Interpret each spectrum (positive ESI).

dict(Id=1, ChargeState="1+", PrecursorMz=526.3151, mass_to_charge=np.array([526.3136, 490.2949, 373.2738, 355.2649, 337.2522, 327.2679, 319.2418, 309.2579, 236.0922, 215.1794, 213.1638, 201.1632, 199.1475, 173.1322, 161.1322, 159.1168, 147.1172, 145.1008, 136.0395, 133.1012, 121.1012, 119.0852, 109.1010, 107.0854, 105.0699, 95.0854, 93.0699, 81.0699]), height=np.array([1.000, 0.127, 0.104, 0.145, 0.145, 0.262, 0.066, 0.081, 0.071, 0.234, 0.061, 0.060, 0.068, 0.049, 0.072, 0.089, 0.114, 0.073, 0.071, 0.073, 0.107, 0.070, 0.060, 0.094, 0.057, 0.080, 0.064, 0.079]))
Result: Neutral losses: 2 H2O to 490.2949. Low-mass fragments fit 173.1322 C13H17+, 161.1322 C12H17+, 159.1168 C12H15+, 147.1172 C11H15+, 145.1008 C11H13+, 119.0852 C9H11+, 109.1010 C8H13+, 107.0854 C8H11+, 105.0699 C8H9+, 95.0854 C7H11+, 93.0699 C7H9+, 81.0699 C6H9+. RT = 231 s

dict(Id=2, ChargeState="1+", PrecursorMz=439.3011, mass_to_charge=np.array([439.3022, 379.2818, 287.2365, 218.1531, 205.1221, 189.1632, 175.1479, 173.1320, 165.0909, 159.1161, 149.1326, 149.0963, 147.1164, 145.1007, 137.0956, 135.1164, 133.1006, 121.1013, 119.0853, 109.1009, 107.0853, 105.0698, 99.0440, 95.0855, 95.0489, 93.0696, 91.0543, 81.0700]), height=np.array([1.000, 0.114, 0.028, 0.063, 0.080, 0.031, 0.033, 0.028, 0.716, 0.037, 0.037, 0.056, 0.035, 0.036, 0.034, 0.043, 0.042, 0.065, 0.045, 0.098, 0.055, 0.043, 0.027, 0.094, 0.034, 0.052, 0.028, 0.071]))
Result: Low-mass fragments fit 159.1161 C12H15+, 149.1326 C11H17+, 149.0963 C10H13O+, 145.1007 C11H13+, 119.0853 C9H11+, 109.1009 C8H13+, 107.0853 C8H11+, 105.0698 C8H9+, 95.0855 C7H11+, 93.0696 C7H9+, 81.0700 C6H9+. Tentative formulas, best first: C20H43N2O8+ (94% of fragment height). RT = 241 s

dict(Id=3, PrecursorMz=433.2559, mass_to_charge=np.array([433.2557, 415.3176, 414.3075, 397.3053, 396.2970, 373.2349, 331.2248, 288.2029, 177.0912, 173.1324, 161.1324, 159.1167, 157.1008, 147.1165, 146.1042, 145.1007, 143.0854, 137.0596, 133.1010, 131.0853, 121.1011, 119.0852, 109.1012, 107.0852, 105.0699, 95.0854, 93.0696, 81.0700]), height=np.array([1.000, 0.054, 0.084, 0.055, 0.135, 0.152, 0.089, 0.030, 0.034, 0.022, 0.028, 0.031, 0.022, 0.030, 0.026, 0.048, 0.026, 0.047, 0.043, 0.032, 0.035, 0.040, 0.053, 0.049, 0.028, 0.055, 0.042, 0.055]), ion=["C23H38NaO6+ (precursor)", "", "", "", "", "C21H34NaO4+ (loss of C2H4O2)", "C19H32NaO3+ (loss of C4H6O3)", "", "C11H13O2+", "C13H17+", "C12H17+", "C12H15+", "C12H13+", "C11H15+", "", "C11H13+", "C11H11+", "C8H9O2+", "", "C10H11+", "", "C9H11+", "C8H13+", "C8H11+", "C8H9+", "C7H11+", "C7H9+", "C6H9+"])
Result: Best ion formula, uncertain: C23H38NaO6+. Estimated probability 0.77. RT = 241 s

dict(Id=4, PrecursorMz=430.3163, mass_to_charge=np.array([317.2473, 299.2363, 219.1742, 211.1322, 201.1635, 193.1221, 185.1322, 159.1168, 151.0752, 149.0960, 145.1010, 135.0801, 133.1011, 131.0854, 121.1010, 121.0646, 119.0854, 107.0853, 105.0697, 99.0804, 95.0854, 95.0491, 93.0699, 91.0539, 81.0700, 81.0336, 79.0543, 71.0857]), height=np.array([1.000, 0.162, 0.233, 0.234, 0.320, 0.174, 0.162, 0.177, 0.228, 0.189, 0.250, 0.174, 0.126, 0.246, 0.349, 0.168, 0.217, 0.210, 0.168, 0.386, 0.278, 0.188, 0.233, 0.175, 0.298, 0.693, 0.232, 0.340]), ion=["C21H33O2+ (loss of C2H11NO4)", "C21H31O+ (loss of C2H13NO5)", "C15H23O+", "C12H19O3+", "C15H21+", "C12H17O2+", "C14H17+", "C12H15+", "C9H11O2+", "C10H13O+", "C11H13+", "C9H11O+", "", "C10H11+", "", "C8H9O+", "C9H11+", "C8H11+", "C8H9+", "C6H11O+", "C7H11+", "C6H7O+", "C7H9+", "C7H7+", "C6H9+", "C5H5O+", "C6H7+", "C5H11+"])
Result: C23H44NO6+; most likely C23H40O6 as [M+NH4]+. No structure assigned. Estimated probability 0.76. RT = 242 s

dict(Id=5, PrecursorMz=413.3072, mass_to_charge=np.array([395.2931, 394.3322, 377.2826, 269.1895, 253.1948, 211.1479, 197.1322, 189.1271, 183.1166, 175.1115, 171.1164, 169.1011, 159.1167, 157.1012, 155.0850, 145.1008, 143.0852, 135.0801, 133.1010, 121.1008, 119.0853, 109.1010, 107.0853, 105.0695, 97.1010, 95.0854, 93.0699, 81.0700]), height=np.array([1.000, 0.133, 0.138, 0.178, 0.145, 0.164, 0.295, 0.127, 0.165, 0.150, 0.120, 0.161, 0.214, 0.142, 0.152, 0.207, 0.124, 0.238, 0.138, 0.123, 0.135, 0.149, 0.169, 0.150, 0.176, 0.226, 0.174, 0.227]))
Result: Low-mass fragments fit 171.1164 C13H15+, 169.1011 C13H13+, 159.1167 C12H15+, 157.1012 C12H13+, 155.0850 C12H11+, 145.1008 C11H13+, 143.0852 C11H11+, 135.0801 C9H11O+, 119.0853 C9H11+, 109.1010 C8H13+, 107.0853 C8H11+, 105.0695 C8H9+, 97.1010 C7H13+, 95.0854 C7H11+, 93.0699 C7H9+, 81.0700 C6H9+. RT = 242 s

dict(Id=6, ChargeState="1+", PrecursorMz=381.3158, mass_to_charge=np.array([381.3168, 363.3040, 255.2107, 251.1791, 211.1480, 209.1325, 199.1479, 197.1323, 169.1009, 159.1164, 155.0854, 155.0702, 149.1323, 147.1167, 145.1011, 133.1011, 129.0698, 121.1007, 119.0854, 109.1012, 107.0854, 105.0690, 104.0706, 95.0854, 95.0492, 93.0698, 86.0600, 81.0699]), height=np.array([1.000, 0.089, 0.069, 0.112, 0.171, 0.085, 0.076, 0.066, 0.092, 0.104, 0.069, 0.131, 0.079, 0.085, 0.114, 0.080, 0.064, 0.066, 0.098, 0.128, 0.111, 0.098, 0.197, 0.166, 0.092, 0.085, 0.167, 0.160]), ion=["C27H41O+ (precursor)", "C27H39+ (loss of H2O)", "C19H27+ (loss of C8H14O)", "C19H23+ (loss of C8H18O)", "C16H19+ (loss of C11H22O)", "C16H17+ (loss of C11H24O)", "C15H19+ (loss of C12H22O)", "C15H17+ (loss of C12H24O)", "C13H13+", "C12H15+", "C12H11+", "", "C11H17+", "C11H15+", "C11H13+", "", "C10H9+", "", "C9H11+", "C8H13+", "C8H11+", "C8H9+", "", "C7H11+", "C6H7O+", "C7H9+", "", "C6H9+"])
Result: Best ion formula, uncertain: C27H41O+. Estimated probability 0.66. RT = 242 s.
Chance of each structure: 0.12 Calcitriol, C=C1C(=CC=C2CCCC3(C)C2CCC3C(C)CCCC(C)(C)O)CC(O)CC1O as [M+H-2H2O]+ | 0.06 Secalciferol, C=C1CCC(O)CC1=CC=C1CCCC2(C)C1CCC2C(C)CCC(O)C(C)(C)O as [M+H-2H2O]+ | 0.04 Tacalcitol, C=C1C(=CC=C2CCCC3(C)C2CCC3C(C)CCC(O)C(C)C)CC(O)CC1O as [M+H-2H2O]+ | 0.04 CC(C)C(=O)C=CC(C)C1CCC2C3CC=C4CC(O)CCC4(C)C3CCC12C as [M+H-H2O]+ | 0.74 something else

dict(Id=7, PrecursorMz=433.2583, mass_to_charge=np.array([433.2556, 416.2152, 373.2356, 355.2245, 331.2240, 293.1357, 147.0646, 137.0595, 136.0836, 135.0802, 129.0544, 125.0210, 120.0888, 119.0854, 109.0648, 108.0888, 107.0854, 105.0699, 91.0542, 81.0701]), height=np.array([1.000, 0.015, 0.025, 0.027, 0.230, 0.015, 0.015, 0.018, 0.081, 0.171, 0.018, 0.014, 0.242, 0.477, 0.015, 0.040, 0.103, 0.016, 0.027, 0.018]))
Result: Low-mass fragments fit 135.0802 C9H11O+, 119.0854 C9H11+, 107.0854 C8H11+, 91.0542 C7H7+. RT = 247 s

dict(Id=8, PrecursorMz=441.3373, mass_to_charge=np.array([300.2611, 299.2579, 269.2664, 219.1743, 203.1792, 201.1633, 189.1634, 187.1479, 179.0700, 177.1636, 175.1479, 165.0908, 159.1165, 155.0102, 149.1324, 149.0960, 147.1165, 145.1010, 133.1010, 121.1011, 119.0853, 109.1011, 107.0854, 98.9840, 95.0854, 93.0698, 81.0700, 71.0858]), height=np.array([1.000, 0.131, 0.098, 0.113, 0.094, 0.104, 0.131, 0.089, 0.175, 0.159, 0.076, 0.227, 0.075, 0.251, 0.100, 0.107, 0.078, 0.090, 0.082, 0.138, 0.145, 0.162, 0.086, 0.167, 0.221, 0.073, 0.162, 0.074]), ion=["", "C18H35O3+ (loss of C11H10)", "", "C15H23O+", "C15H23+", "C15H21+", "C14H21+", "C14H19+", "C10H11O3+", "C13H21+", "C13H19+", "C10H13O2+", "C12H15+", "", "C11H17+", "C10H13O+", "C11H15+", "C11H13+", "", "", "C9H11+", "C8H13+", "C8H11+", "", "C7H11+", "C7H9+", "C6H9+", "C5H11+"])
Result: Ion formula C29H45O3+; adduct and structure open. Estimated probability 0.98. RT = 268 s

dict(Id=9, ChargeState="1+", PrecursorMz=441.2598, mass_to_charge=np.array([441.2592, 300.2603, 299.2593, 229.0471, 179.0701, 173.0209, 165.0909, 155.0102, 149.0960, 111.1166, 109.1010, 107.0856, 98.9841, 97.1013, 95.0854, 83.0856, 81.0700, 71.0858]), height=np.array([0.063, 0.041, 0.033, 0.137, 0.085, 0.130, 0.109, 1.000, 0.045, 0.031, 0.043, 0.032, 0.695, 0.068, 0.065, 0.075, 0.053, 0.033]), ion=["C20H42O8P+ (precursor)", "", "", "C6H14O7P+", "C10H11O3+", "C3H10O6P+", "C10H13O2+", "C3H8O5P+", "C10H13O+", "", "C8H13+", "", "H4O4P+", "C7H13+", "C7H11+", "C6H11+", "C6H9+", ""])
Result: Probably LPG O-14:1, C20H41O8P, as [M+H]+. Estimated probability 0.78. RT = 275 s

dict(Id=10, ChargeState="1+", PrecursorMz=430.3162, mass_to_charge=np.array([317.2473, 235.1690, 195.1377, 159.1167, 151.0752, 145.1011, 135.1163, 135.0801, 133.1010, 131.0853, 121.1010, 121.0646, 119.0854, 117.0697, 109.1010, 107.0854, 107.0490, 105.0697, 97.0647, 95.0854, 95.0491, 93.0698, 91.0541, 83.0856, 83.0492, 81.0699, 81.0336, 79.0543]), height=np.array([0.148, 0.391, 1.000, 0.085, 0.058, 0.078, 0.068, 0.086, 0.130, 0.168, 0.121, 0.259, 0.098, 0.087, 0.092, 0.120, 0.069, 0.109, 0.068, 0.170, 0.108, 0.211, 0.158, 0.069, 0.093, 0.254, 0.653, 0.186]), ion=["C21H33O2+ (loss of C2H11NO4)", "C15H23O2+ (loss of C8H21NO4)", "C12H19O2+", "C12H15+", "C9H11O2+", "C11H13+", "", "C9H11O+", "", "C10H11+", "", "C8H9O+", "C9H11+", "C9H9+", "C8H13+", "C8H11+", "C7H7O+", "C8H9+", "C6H9O+", "C7H11+", "C6H7O+", "C7H9+", "C7H7+", "C6H11+", "C5H7O+", "C6H9+", "C5H5O+", "C6H7+"])
Result: Best ion formula, uncertain: C23H44NO6+. Estimated probability 0.63. RT = 276 s

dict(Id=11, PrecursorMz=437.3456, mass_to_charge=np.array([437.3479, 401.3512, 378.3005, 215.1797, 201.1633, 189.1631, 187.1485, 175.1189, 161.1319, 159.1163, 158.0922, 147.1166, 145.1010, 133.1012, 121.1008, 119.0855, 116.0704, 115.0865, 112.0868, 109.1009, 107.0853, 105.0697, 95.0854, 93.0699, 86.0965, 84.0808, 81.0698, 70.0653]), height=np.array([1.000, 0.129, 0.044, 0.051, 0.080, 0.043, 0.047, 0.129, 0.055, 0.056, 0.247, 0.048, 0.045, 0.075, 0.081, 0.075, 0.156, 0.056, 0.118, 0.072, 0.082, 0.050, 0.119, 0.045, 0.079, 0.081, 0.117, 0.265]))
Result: Low-mass fragments fit 161.1319 C12H17+, 159.1163 C12H15+, 158.0922 C6H12N3O2+, 147.1166 C11H15+, 145.1010 C11H13+, 119.0855 C9H11+, 116.0704 C5H10NO2+, 115.0865 C5H11N2O+, 112.0868 C5H10N3+, 109.1009 C8H13+, 107.0853 C8H11+, 105.0697 C8H9+, 95.0854 C7H11+, 93.0699 C7H9+, 86.0965 C5H12N+, 84.0808 C5H10N+, 81.0698 C6H9+, 70.0653 C4H8N+. Often a marker: 86.0965 (leucine or isoleucine immonium), 84.0808 (lysine or pipecolate immonium), 70.0653 (proline immonium); isomers are possible. RT = 282 s

dict(Id=12, ChargeState="1+", PrecursorMz=520.3391, mass_to_charge=np.array([184.0731, 124.9996, 86.0964]), height=np.array([1.000, 0.125, 0.198]), ion=["C5H15NO4P+", "C2H6O4P+", "C5H12N+"])
Result: Probably LPC 18:2, C26H50NO7P, as [M+H]+. Estimated probability 0.83. RT = 282 s

dict(Id=13, PrecursorMz=526.3182, mass_to_charge=np.array([508.3053, 490.2947, 385.2734, 355.2629, 337.2520, 319.2414, 236.0916, 213.1637, 199.1476, 171.1165, 165.0909, 159.1166, 157.1010, 154.0498, 147.1167, 145.1010, 136.0391, 133.1010, 131.0854, 121.1011, 119.0854, 107.0854, 105.0698, 95.0855, 93.0699, 91.0542, 81.0699, 79.0543]), height=np.array([0.988, 0.748, 0.320, 0.647, 1.000, 0.323, 0.203, 0.292, 0.161, 0.146, 0.285, 0.242, 0.198, 0.217, 0.188, 0.193, 0.501, 0.233, 0.170, 0.150, 0.269, 0.242, 0.235, 0.235, 0.246, 0.216, 0.230, 0.182]), ion=["C31H42NO5+ (loss of H2O)", "C31H40NO4+ (loss of 2 H2O)", "C25H37O3+ (loss of C6H7NO3)", "C24H35O2+ (loss of C7H9NO4)", "C24H33O+ (loss of C7H11NO5)", "C24H31+", "C12H14NO4+", "C16H21+", "C15H19+", "C13H15+", "C10H13O2+", "C12H15+", "C12H13+", "C7H8NO3+", "C11H15+", "C11H13+", "C7H6NO2+", "", "C10H11+", "", "C9H11+", "C8H11+", "C8H9+", "C7H11+", "C7H9+", "C7H7+", "C6H9+", "C6H7+"])
Result: Best ion formula, uncertain: C31H44NO6+. Estimated probability 0.80. RT = 288 s

dict(Id=14, PrecursorMz=502.2921, mass_to_charge=np.array([484.3891, 443.2559, 381.3149, 361.2745, 184.0730, 181.0262, 163.0154, 133.1007, 124.9997, 123.1164, 121.1009, 119.0851, 109.1012, 105.0698, 100.0754, 98.9841, 95.0855, 93.0697, 91.0542, 86.0964, 81.0700, 79.0543, 71.0732]), height=np.array([0.055, 0.117, 0.041, 0.090, 0.122, 0.061, 0.325, 0.037, 0.248, 0.035, 0.035, 0.038, 0.039, 0.038, 0.059, 0.074, 0.121, 0.056, 0.051, 1.000, 0.145, 0.058, 0.134]), ion=["", "C23H40O6P+ (loss of C2H5NO)", "", "C23H37O3+ (loss of C2H8NO4P)", "C5H15NO4P+", "C5H10O5P+", "C5H8O4P+", "", "C2H6O4P+", "", "", "", "", "", "C5H10NO+", "H4O4P+", "C7H11+", "C7H9+", "C7H7+", "C5H12N+", "C6H9+", "C6H7+", ""])
Result: Best ion formula, uncertain: C25H45NO7P+. Estimated probability 0.80. RT = 293 s

dict(Id=15, PrecursorMz=455.2766, mass_to_charge=np.array([409.3468, 229.0472, 219.1742, 205.1586, 203.1792, 201.1636, 191.1792, 189.1635, 187.1479, 175.1479, 173.0208, 163.1481, 161.1323, 159.1166, 155.0102, 149.1323, 147.1168, 145.1009, 135.1167, 133.1011, 121.1011, 119.0854, 109.1011, 107.0854, 105.0699, 98.9841, 95.0855, 81.0700]), height=np.array([0.171, 0.135, 0.314, 0.134, 0.225, 0.229, 0.500, 0.244, 0.171, 0.142, 0.133, 0.151, 0.170, 0.165, 1.000, 0.142, 0.162, 0.190, 0.163, 0.183, 0.236, 0.193, 0.232, 0.254, 0.182, 0.668, 0.391, 0.217]), ion=["", "C6H14O7P+", "C15H23O+", "C14H21O+", "C15H23+", "C15H21+", "C14H23+", "C14H21+", "C14H19+", "C13H19+", "C3H10O6P+", "C12H19+", "C12H17+", "C12H15+", "C3H8O5P+", "C11H17+", "C11H15+", "C11H13+", "", "", "", "C9H11+", "C8H13+", "C8H11+", "C8H9+", "H4O4P+", "C7H11+", "C6H9+"])
Result: Tentatively the lipid LPG O-15:1 (C21H43O8P, [M+H]+). This scan alone may not settle the call. Estimated probability 0.64. RT = 297 s

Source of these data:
The study covers: Homo sapiens, Solanum lycopersicum
Mass spectrometer: Q Exactive
Preparation in this study: Extraction in 70/30 MeOH/water, Oasis HLB SPE, resuspended with amitriptyline internal standard. UHPLC Kinetex C18 or C18 polar column, water/acetonitrile with formic acid, Q Exactive positive mode, data-dependent MS2.
Sample: group: mixture percent fecal 1_fecal 2_tomato_serum: 75_0_0_25; method: C18-RTshift chromatography, positive mode, Q Exactive; material: mixture of extracts; extract: 70/30 methanol/water, SPE
Dataset: Gradient benchmark dataset for ordination methods (q-Orbitrap data only)
Keywords: non-targeted LC-MS/MS, metabolomics, Benchmarking dataset, Gradient benchmarking dataset
